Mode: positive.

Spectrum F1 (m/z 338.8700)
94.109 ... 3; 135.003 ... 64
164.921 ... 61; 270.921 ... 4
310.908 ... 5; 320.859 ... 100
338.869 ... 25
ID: Likely inorganic or metal-containing ion. This scan alone may not settle the call. It comes off at 47 s.

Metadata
Source given for the study: environmental samples
Acquired on: Q Exactive
Sample: method: acidic mobile phase; material: seawater dissolved organic matter; setting: surface seawater, pier
Study: 2D-DOM I
MassIVE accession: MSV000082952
